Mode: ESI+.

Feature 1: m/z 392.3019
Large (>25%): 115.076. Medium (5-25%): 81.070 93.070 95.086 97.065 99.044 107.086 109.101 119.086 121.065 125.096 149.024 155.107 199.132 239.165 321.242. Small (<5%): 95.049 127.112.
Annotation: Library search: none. Candidate ion formulas, none certain: C20H42NO6+ 0.64. The first would be C20H38O6 as [M+NH4]+. If C20H42NO6+: fragment formulas: 321.242 C20H33O3+, 199.132 C11H19O3+, 155.107 C9H15O2+, 127.112 C8H15O+, 125.096 C8H13O+, 121.065 C8H9O+, 119.086 C9H11+, 115.076 C6H11O2+, 109.101 C8H13+, 107.086 C8H11+, 99.044 C5H7O2+, 97.065 C6H9O+, 95.086 C7H11+, 95.049 C6H7O+, 93.070 C7H9+, 81.070 C6H9+. tR 252 s.

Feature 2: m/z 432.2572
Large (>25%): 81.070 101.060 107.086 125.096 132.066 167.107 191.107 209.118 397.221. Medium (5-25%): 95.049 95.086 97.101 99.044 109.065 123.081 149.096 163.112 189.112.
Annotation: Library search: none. Candidate ion formulas, none certain: C25H38NO3S+ 0.59; C19H39NNaO8+ 0.15. The first would be C25H37NO3S as [M+H]+. If C25H38NO3S+: fragment formulas: 397.221 C25H33O2S+, 209.118 C12H17O3+, 191.107 C12H15O2+, 167.107 C10H15O2+, 163.112 C11H15O+, 149.096 C10H13O+, 132.066 C5H10NO3+, 125.096 C8H13O+, 123.081 C8H11O+, 109.065 C7H9O+, 107.086 C8H11+, 101.060 C5H9O2+, 99.044 C5H7O2+, 97.101 C7H13+, 95.086 C7H11+, 95.049 C6H7O+, 81.070 C6H9+. tR 253 s.

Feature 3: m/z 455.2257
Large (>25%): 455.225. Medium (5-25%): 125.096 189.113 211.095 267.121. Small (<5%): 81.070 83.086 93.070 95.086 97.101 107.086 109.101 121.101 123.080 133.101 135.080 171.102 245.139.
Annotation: Best ion formula, uncertain: C21H36NaO9+. tR 258 s.
Peaks:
455.225 precursor
267.121 C12H20NaO5+
245.139 C12H21O5+
211.095 C9H16NaO4+
189.113 C9H17O4+
171.102 C9H15O3+
135.080 C9H11O+
133.101 C10H13+
125.096 C8H13O+
123.080 C8H11O+
121.101 C9H13+
109.101 C8H13+
107.086 C8H11+
97.101 C7H13+
95.086 C7H11+
93.070 C7H9+
83.086 C6H11+
81.070 C6H9+

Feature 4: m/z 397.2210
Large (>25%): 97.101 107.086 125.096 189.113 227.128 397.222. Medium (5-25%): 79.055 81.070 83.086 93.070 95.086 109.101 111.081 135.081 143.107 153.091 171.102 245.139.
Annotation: Best ion formula, uncertain: C21H33O7+. Another ion of the same compound would help confirm this. tR 258 s.
Peaks:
397.222 precursor
245.139 C12H21O5+
227.128 C12H19O4+
189.113 C9H17O4+
171.102 C9H15O3+
153.091 C9H13O2+
143.107 C8H15O2+
135.081 C9H11O+
125.096 C8H13O+
111.081 C7H11O+
109.101 C8H13+
107.086 C8H11+
97.101 C7H13+
95.086 C7H11+
93.070 C7H9+
83.086 C6H11+
81.070 C6H9+
79.055 C6H7+

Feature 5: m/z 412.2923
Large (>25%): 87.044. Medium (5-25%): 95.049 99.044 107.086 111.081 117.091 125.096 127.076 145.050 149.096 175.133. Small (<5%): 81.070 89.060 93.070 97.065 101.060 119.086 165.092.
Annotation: Ion C19H42NO8+, likely [M+NH4]+ of C19H38O8; structure open. tR 259 s.
Peaks:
175.133 C9H19O3+
165.092 C10H13O2+
149.096 C10H13O+
145.050 C6H9O4+
127.076 C7H11O2+
125.096 C8H13O+
119.086 C9H11+
117.091 C6H13O2+
111.081 C7H11O+
107.086 C8H11+
101.060 C5H9O2+
99.044 C5H7O2+
97.065 C6H9O+
95.049 C6H7O+
93.070 C7H9+
89.060 C4H9O2+
87.044 C4H7O2+
81.070 C6H9+

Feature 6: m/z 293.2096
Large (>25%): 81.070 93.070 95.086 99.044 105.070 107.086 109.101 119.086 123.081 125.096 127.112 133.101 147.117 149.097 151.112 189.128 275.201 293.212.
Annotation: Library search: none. Candidate ion formulas, none certain: C16H30NaO3+ 0.14. Small ions: 151.112 C10H15O+, 147.117 C11H15+, 133.101 C10H13+, 127.112 C8H15O+, 125.096 C8H13O+, 123.081 C8H11O+, 119.086 C9H11+, 109.101 C8H13+, 107.086 C8H11+, 105.070 C8H9+, 99.044 C5H7O2+, 95.086 C7H11+, 93.070 C7H9+, 81.070 C6H9+. tR 261 s.

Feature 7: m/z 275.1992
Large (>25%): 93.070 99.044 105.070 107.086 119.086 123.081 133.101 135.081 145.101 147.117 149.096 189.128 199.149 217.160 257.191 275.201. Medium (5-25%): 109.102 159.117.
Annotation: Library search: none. Candidate ion formulas, none certain: C16H28NaO2+ 0.10. Small ions: 159.117 C12H15+, 149.096 C10H13O+, 147.117 C11H15+, 145.101 C11H13+, 135.081 C9H11O+, 133.101 C10H13+, 123.081 C8H11O+, 119.086 C9H11+, 109.102 C8H13+, 107.086 C8H11+, 105.070 C8H9+, 99.044 C5H7O2+, 93.070 C7H9+. tR 262 s.

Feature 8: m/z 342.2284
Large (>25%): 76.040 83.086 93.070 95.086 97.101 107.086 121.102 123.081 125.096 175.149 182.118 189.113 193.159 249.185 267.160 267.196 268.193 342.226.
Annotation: Tentatively the lipid FA 16:2;O2 amide of glycine (C18H31NO5, [M+H]+). tR 267 s.
Peaks:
342.226 precursor
267.196 C16H27O3+ (loss of C2H5NO2)
267.160 C15H23O4+ (loss of C3H9NO)
249.185 C16H25O2+ (loss of C2H7NO3)
193.159 C13H21O+
189.113 C9H17O4+
182.118 C10H16NO2+
175.149 C13H19+
125.096 C8H13O+
123.081 C8H11O+
121.102 C9H13+
107.086 C8H11+
97.101 C7H13+
95.086 C7H11+
93.070 C7H9+
83.086 C6H11+
76.040 C2H6NO2+

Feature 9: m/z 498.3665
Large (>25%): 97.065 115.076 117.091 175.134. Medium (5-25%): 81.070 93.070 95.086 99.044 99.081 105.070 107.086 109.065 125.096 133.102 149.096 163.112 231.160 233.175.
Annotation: Ion C24H52NO9+, likely [M+NH4]+ of C24H48O9; structure open. tR 268 s.
Peaks:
233.175 C12H25O4+
231.160 C12H23O4+
175.134 C9H19O3+
163.112 C11H15O+
149.096 C10H13O+
133.102 C10H13+
125.096 C8H13O+
117.091 C6H13O2+
115.076 C6H11O2+
109.065 C7H9O+
107.086 C8H11+
105.070 C8H9+
99.081 C6H11O+
99.044 C5H7O2+
97.065 C6H9O+
95.086 C7H11+
93.070 C7H9+
81.070 C6H9+

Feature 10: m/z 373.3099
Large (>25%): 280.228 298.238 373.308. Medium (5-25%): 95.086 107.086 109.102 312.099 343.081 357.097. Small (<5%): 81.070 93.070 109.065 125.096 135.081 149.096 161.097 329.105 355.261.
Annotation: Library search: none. No confident formula. Small ions: 109.102 C8H13+, 107.086 C8H11+, 95.086 C7H11+. tR 269 s.

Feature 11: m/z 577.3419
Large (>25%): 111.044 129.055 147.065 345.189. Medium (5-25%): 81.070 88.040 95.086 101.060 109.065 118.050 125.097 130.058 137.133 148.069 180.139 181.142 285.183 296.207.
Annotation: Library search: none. No confident formula. Small ions: 147.065 C6H11O4+, 137.133 C10H17+, 129.055 C6H9O3+, 125.097 C8H13O+, 118.050 C4H8NO3+, 111.044 C6H7O2+, 109.065 C7H9O+, 101.060 C5H9O2+, 95.086 C7H11+, 88.040 C3H6NO2+, 81.070 C6H9+. tR 269 s.

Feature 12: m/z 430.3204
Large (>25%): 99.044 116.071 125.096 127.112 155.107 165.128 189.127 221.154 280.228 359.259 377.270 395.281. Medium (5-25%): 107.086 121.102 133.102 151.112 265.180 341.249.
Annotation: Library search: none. No confident formula. Small ions: 165.128 C11H17O+, 155.107 C9H15O2+, 151.112 C10H15O+, 133.102 C10H13+, 127.112 C8H15O+, 125.096 C8H13O+, 121.102 C9H13+, 116.071 C5H10NO2+, 107.086 C8H11+, 99.044 C5H7O2+. tR 270 s.

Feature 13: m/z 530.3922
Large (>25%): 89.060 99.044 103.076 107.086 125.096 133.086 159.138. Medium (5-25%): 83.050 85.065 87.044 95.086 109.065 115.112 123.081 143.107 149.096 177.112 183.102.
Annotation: Ion C25H56NO10+, likely [M+NH4]+ of C25H52O10; structure open. tR 272 s.
Peaks:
183.102 C10H15O3+
177.112 C8H17O4+
159.138 C9H19O2+
149.096 C10H13O+
143.107 C8H15O2+
133.086 C6H13O3+
125.096 C8H13O+
123.081 C8H11O+
115.112 C7H15O+
109.065 C7H9O+
107.086 C8H11+
103.076 C5H11O2+
99.044 C5H7O2+
95.086 C7H11+
89.060 C4H9O2+
87.044 C4H7O2+
85.065 C5H9O+
83.050 C5H7O+

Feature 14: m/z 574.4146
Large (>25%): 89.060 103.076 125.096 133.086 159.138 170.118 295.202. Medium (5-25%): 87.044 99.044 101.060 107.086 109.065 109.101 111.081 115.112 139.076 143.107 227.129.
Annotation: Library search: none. No confident formula. Small ions: 170.118 C9H16NO2+, 159.138 C9H19O2+, 143.107 C8H15O2+, 133.086 C6H13O3+, 125.096 C8H13O+, 115.112 C7H15O+, 111.081 C7H11O+, 109.101 C8H13+, 109.065 C7H9O+, 107.086 C8H11+, 103.076 C5H11O2+, 101.060 C5H9O2+, 99.044 C5H7O2+, 89.060 C4H9O2+, 87.044 C4H7O2+. Often a marker: 133.086 (polyethylene glycol unit), 89.060 (polyethylene glycol unit); isomers are possible. tR 273 s.

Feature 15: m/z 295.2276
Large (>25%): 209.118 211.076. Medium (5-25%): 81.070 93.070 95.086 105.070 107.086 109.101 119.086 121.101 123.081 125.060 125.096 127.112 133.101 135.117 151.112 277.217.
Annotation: Ion C18H31O3+, likely [M+H]+ of C18H30O3; structure open. tR 278 s.
Peaks:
277.217 C18H29O2+ (loss of H2O)
209.118 C12H17O3+ (loss of C6H14)
151.112 C10H15O+
135.117 C10H15+
133.101 C10H13+
127.112 C8H15O+
125.096 C8H13O+
125.060 C7H9O2+
123.081 C8H11O+
121.101 C9H13+
119.086 C9H11+
109.101 C8H13+
107.086 C8H11+
105.070 C8H9+
95.086 C7H11+
93.070 C7H9+
81.070 C6H9+

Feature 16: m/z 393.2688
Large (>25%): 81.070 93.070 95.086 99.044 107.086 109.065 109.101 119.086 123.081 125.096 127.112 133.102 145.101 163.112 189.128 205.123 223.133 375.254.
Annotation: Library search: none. Candidate ion formulas, none certain: C20H41O5S+ 0.22. Small ions: 163.112 C11H15O+, 145.101 C11H13+, 133.102 C10H13+, 127.112 C8H15O+, 125.096 C8H13O+, 123.081 C8H11O+, 119.086 C9H11+, 109.101 C8H13+, 109.065 C7H9O+, 107.086 C8H11+, 99.044 C5H7O2+, 95.086 C7H11+, 93.070 C7H9+, 81.070 C6H9+. tR 290 s.

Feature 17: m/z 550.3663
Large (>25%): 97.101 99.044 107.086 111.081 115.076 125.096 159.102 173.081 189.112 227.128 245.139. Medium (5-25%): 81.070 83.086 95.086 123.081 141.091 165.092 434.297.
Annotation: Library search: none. Candidate ion formulas, none certain: C31H53NO5P+ 0.28. Small ions: 173.081 C8H13O4+, 165.092 C10H13O2+, 159.102 C8H15O3+, 141.091 C8H13O2+, 125.096 C8H13O+, 123.081 C8H11O+, 115.076 C6H11O2+, 111.081 C7H11O+, 107.086 C8H11+, 99.044 C5H7O2+, 97.101 C7H13+, 95.086 C7H11+, 83.086 C6H11+, 81.070 C6H9+. tR 291 s.

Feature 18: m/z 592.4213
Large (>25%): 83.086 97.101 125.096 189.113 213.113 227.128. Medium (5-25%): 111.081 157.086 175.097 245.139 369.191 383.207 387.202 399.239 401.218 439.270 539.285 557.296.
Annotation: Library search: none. Candidate ion formulas, none certain: C34H58NO7+ 0.53. If C34H58NO7+: assigned ions: 439.270 C24H39O7+, 399.239 C21H35O7+, 383.207 C20H31O7+, 369.191 C19H29O7+, 245.139 C12H21O5+, 227.128 C12H19O4+, 213.113 C11H17O4+, 189.113 C9H17O4+, 175.097 C8H15O4+, 157.086 C8H13O3+, 125.096 C8H13O+, 111.081 C7H11O+, 97.101 C7H13+, 83.086 C6H11+. tR 291 s.

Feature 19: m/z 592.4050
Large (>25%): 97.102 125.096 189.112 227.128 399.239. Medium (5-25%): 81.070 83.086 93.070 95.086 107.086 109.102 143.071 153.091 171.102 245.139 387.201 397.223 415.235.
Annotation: Best ion formula, uncertain: C30H58NO10+. tR 295 s.
Peaks:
245.139 C12H21O5+
227.128 C12H19O4+
189.112 C9H17O4+
171.102 C9H15O3+
153.091 C9H13O2+
143.071 C7H11O3+
125.096 C8H13O+
109.102 C8H13+
107.086 C8H11+
97.102 C7H13+
95.086 C7H11+
93.070 C7H9+
83.086 C6H11+
81.070 C6H9+

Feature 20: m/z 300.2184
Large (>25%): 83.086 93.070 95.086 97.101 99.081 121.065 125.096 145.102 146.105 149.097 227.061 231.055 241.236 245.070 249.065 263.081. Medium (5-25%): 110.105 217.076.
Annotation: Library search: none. No confident formula. Small ions: 125.096 C8H13O+, 99.081 C6H11O+, 97.101 C7H13+, 95.086 C7H11+, 93.070 C7H9+, 83.086 C6H11+. tR 296 s.

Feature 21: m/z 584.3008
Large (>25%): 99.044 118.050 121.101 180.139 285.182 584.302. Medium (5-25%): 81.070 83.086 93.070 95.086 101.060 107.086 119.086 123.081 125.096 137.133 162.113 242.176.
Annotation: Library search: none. No confident formula. Small ions: 162.113 C7H16NO3+, 137.133 C10H17+, 125.096 C8H13O+, 123.081 C8H11O+, 121.101 C9H13+, 119.086 C9H11+, 118.050 C4H8NO3+, 107.086 C8H11+, 101.060 C5H9O2+, 99.044 C5H7O2+, 95.086 C7H11+, 93.070 C7H9+, 83.086 C6H11+, 81.070 C6H9+. tR 302 s.

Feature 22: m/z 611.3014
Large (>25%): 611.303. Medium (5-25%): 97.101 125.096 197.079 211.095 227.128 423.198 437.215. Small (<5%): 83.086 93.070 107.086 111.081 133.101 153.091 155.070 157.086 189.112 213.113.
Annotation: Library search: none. No confident formula. Small ions: 157.086 C8H13O3+, 133.101 C10H13+, 125.096 C8H13O+, 111.081 C7H11O+, 107.086 C8H11+, 97.101 C7H13+, 93.070 C7H9+, 83.086 C6H11+. tR 303 s.

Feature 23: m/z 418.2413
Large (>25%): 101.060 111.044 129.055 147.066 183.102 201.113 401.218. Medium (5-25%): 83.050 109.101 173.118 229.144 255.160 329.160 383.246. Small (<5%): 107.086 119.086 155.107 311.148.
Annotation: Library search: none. Candidate ion formulas, none certain: C18H37NNaO8+ 0.19. Small ions: 173.118 C9H17O3+, 147.066 C6H11O4+, 129.055 C6H9O3+, 111.044 C6H7O2+, 109.101 C8H13+, 101.060 C5H9O2+, 83.050 C5H7O+. tR 305 s.

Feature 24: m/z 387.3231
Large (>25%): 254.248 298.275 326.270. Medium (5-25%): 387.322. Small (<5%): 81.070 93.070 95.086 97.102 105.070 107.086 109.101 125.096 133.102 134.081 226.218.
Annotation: Ion C21H43N2O4+, likely [M+H]+ of C21H42N2O4; structure open. tR 309 s.
Possible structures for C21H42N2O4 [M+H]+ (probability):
CCCCCCCCCCCCCC(=O)NCCN(CCO)CCC(=O)O 0.14
CCCCCCCCCCCCCC(=O)NCCN(CCO)C(C)C(=O)O 0.10
other 0.76
Peaks:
387.322 precursor
326.270 C19H36NO3+ (loss of C2H7NO)
298.275 C18H36NO2+ (loss of C3H7NO2)
254.248 C16H32NO+

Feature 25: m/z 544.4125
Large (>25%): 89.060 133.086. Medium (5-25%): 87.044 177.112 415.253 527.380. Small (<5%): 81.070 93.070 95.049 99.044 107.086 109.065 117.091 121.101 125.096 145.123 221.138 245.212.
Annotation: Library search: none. No confident formula. Small ions: 133.086 C6H13O3+, 89.060 C4H9O2+, 87.044 C4H7O2+. Often a marker: 133.086 (polyethylene glycol unit), 89.060 (polyethylene glycol unit); isomers are possible. tR 310 s.

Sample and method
Organism listed for the study: Homo sapiens
Acquired on: Q Exactive
Preparation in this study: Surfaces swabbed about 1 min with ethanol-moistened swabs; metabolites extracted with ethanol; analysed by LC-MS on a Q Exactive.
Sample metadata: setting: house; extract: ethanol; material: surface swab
Title: Homechem LCMS data
Tags: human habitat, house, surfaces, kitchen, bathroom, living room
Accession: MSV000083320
